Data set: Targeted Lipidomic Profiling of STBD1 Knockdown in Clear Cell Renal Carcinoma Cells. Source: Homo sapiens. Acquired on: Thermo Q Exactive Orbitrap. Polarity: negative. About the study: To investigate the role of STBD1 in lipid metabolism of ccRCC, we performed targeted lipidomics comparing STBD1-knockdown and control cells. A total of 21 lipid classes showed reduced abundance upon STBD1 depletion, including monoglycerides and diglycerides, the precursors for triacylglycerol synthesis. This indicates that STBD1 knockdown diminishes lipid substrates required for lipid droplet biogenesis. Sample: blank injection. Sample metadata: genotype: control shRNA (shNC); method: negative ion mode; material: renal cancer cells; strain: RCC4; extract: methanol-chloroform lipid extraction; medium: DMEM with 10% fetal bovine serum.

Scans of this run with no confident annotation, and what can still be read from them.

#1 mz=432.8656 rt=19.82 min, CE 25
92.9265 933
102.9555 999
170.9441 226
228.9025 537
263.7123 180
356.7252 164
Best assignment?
Likely inorganic or metal-containing ion. Estimated probability 0.80.

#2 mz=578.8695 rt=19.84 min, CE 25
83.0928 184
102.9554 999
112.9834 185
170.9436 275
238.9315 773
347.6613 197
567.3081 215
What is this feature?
Likely inorganic or metal-containing ion. Estimated probability 0.80.

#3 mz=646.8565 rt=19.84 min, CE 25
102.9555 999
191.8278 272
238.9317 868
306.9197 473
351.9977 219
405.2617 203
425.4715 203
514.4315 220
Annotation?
Likely inorganic or metal-containing ion. Estimated probability 0.80.

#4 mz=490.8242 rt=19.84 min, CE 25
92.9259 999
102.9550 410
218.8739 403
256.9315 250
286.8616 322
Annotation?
Likely inorganic or metal-containing ion. Estimated probability 0.80.

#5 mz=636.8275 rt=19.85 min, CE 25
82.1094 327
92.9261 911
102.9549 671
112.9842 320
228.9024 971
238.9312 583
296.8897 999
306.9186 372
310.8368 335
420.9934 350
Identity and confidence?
Likely inorganic or metal-containing ion. Estimated probability 0.80.

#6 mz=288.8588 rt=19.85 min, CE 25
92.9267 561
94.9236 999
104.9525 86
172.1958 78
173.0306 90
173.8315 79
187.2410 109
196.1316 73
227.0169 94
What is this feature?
Likely inorganic or metal-containing ion. Estimated probability 0.65.

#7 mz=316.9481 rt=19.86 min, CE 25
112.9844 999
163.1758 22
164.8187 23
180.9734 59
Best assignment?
Likely inorganic or metal-containing ion. Estimated probability 0.65.

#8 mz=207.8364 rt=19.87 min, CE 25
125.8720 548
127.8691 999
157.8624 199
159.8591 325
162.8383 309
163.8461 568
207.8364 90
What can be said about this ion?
Likely inorganic or metal-containing ion. Estimated probability 0.80.

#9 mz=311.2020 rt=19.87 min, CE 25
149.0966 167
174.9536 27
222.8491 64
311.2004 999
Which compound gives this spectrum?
Likely formula C21H28O2 ([M-H]-, ion C21H27O2-). Class: Benzene and substituted derivatives. Estimated probability 0.74.
Chance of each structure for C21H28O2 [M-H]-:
0.09 2-tert-butyl-4-[(3-tert-butyl-4-hydroxyphenyl)methyl]phenol, CC(C)(C)c1cc(Cc2ccc(O)c(C(C)(C)C)c2)ccc1O
0.07 Cc1cc(O)c(C(C)C)cc1Cc1cc(C(C)C)c(O)cc1C
0.07 2-[(3,5-diethyl-2-hydroxyphenyl)methyl]-4,6-diethylphenol, CCc1cc(CC)c(O)c(Cc2cc(CC)cc(CC)c2O)c1
0.06 4-tert-butyl-2-[(5-tert-butyl-2-hydroxyphenyl)methyl]phenol, CC(C)(C)c1ccc(O)c(Cc2cc(C(C)(C)C)ccc2O)c1
0.04 2-tert-butyl-6-[(3-tert-butyl-2-hydroxyphenyl)methyl]phenol, CC(C)(C)c1cccc(Cc2cccc(C(C)(C)C)c2O)c1O
0.67 something else

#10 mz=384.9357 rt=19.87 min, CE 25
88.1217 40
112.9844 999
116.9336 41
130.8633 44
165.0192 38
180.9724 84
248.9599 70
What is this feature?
Likely salt cluster ion: C6O6F9Na2-. Estimated probability 0.96.

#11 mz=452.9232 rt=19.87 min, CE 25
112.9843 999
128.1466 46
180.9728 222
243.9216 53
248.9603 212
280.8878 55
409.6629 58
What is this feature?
Likely inorganic or metal-containing ion. Estimated probability 0.80.

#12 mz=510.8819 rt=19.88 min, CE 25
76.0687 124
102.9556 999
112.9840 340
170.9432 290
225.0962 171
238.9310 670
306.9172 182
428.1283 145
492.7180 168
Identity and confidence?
Likely inorganic or metal-containing ion. Estimated probability 0.80.

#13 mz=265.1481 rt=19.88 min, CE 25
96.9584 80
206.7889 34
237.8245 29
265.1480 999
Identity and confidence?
Ion formula probably C12H25O4S-.

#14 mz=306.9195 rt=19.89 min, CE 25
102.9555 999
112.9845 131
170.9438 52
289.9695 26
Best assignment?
Likely inorganic or metal-containing ion. Estimated probability 0.80.

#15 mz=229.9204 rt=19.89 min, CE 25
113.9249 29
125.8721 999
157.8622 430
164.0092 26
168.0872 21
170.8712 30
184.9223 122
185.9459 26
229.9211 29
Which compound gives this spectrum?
Likely inorganic or metal-containing ion. Estimated probability 0.80.

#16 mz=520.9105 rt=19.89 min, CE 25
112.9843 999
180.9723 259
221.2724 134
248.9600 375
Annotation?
Likely inorganic or metal-containing ion. Estimated probability 0.80.

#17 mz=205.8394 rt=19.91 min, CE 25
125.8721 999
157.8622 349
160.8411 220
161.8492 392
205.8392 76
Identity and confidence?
Likely inorganic or metal-containing ion. Estimated probability 0.80.

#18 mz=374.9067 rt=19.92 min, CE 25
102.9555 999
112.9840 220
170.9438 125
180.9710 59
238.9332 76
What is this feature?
Likely salt cluster ion: C5H5O10ClNa5-. Estimated probability 0.97.

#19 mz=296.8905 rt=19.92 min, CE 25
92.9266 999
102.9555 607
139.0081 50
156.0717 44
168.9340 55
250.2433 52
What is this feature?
Likely inorganic or metal-containing ion. Estimated probability 0.65.

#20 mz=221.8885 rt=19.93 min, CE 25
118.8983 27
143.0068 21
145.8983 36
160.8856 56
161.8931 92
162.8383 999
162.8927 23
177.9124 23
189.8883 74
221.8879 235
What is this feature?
Likely inorganic or metal-containing ion. Estimated probability 0.80.

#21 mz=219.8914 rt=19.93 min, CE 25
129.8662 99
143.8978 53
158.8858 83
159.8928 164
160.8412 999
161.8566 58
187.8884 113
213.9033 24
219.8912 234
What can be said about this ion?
Likely inorganic or metal-containing ion. Estimated probability 0.80.

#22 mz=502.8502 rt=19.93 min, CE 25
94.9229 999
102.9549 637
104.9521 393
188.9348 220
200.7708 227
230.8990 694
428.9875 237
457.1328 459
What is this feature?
Likely inorganic or metal-containing ion. Estimated probability 0.80.

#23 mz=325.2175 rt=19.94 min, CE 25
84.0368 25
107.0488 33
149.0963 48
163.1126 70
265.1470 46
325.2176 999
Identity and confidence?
Likely formula C22H30O2 ([M-H]-, ion C22H29O2-). A better scan would help confirm this. Estimated probability 0.85.
Chance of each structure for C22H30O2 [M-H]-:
0.06 CC(C)(C)c1ccc(O)c(CCc2cc(C(C)(C)C)ccc2O)c1
0.04 Cc1cc(Cc2cc(C)cc(C(C)(C)C)c2O)c(O)c(C(C)C)c1
0.03 CC(C)(C)c1cc(CCc2ccc(O)c(C(C)(C)C)c2)ccc1O
0.87 something else

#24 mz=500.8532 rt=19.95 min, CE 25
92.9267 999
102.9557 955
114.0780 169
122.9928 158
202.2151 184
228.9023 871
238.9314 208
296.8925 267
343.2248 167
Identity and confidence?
Likely inorganic or metal-containing ion. Estimated probability 0.80.

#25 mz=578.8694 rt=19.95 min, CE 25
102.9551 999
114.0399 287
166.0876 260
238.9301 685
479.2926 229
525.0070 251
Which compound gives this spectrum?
Likely salt cluster ion: C8H8O16ClNa8-. A better scan would help confirm this. Estimated probability 0.72.

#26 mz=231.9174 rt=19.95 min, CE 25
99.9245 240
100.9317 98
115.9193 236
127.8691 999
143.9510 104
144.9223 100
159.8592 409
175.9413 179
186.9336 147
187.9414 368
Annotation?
Likely inorganic or metal-containing ion. Estimated probability 0.80. The spectrum may be mixed.

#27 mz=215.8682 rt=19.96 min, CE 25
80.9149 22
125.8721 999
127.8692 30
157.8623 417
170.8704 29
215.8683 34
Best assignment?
Likely inorganic or metal-containing ion. Estimated probability 0.80.

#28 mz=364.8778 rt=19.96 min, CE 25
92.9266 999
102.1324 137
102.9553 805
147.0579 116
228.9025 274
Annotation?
Likely inorganic or metal-containing ion. A better scan would help confirm this. Estimated probability 0.78.

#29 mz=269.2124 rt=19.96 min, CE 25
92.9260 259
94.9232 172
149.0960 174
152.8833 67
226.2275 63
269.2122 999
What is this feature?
Ion formula probably C16H29O3-. A better scan would help confirm this. The spectrum may be mixed.

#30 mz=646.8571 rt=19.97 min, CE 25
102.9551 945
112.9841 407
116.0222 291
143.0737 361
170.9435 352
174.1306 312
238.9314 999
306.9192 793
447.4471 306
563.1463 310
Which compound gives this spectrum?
Likely inorganic or metal-containing ion. Estimated probability 0.80.

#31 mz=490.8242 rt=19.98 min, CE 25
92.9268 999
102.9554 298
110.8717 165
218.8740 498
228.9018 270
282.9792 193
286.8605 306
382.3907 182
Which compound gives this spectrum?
Likely inorganic or metal-containing ion. Estimated probability 0.80.

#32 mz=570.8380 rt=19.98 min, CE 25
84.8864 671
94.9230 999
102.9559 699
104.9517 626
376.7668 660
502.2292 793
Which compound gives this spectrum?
Likely inorganic or metal-containing ion. Estimated probability 0.65.

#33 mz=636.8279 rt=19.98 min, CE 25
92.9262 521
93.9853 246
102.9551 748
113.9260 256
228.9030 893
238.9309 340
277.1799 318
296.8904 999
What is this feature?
Likely inorganic or metal-containing ion. Estimated probability 0.80.

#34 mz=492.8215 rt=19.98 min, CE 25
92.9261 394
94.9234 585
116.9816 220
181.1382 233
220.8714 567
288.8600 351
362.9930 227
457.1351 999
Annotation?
Likely inorganic or metal-containing ion. Estimated probability 0.80.
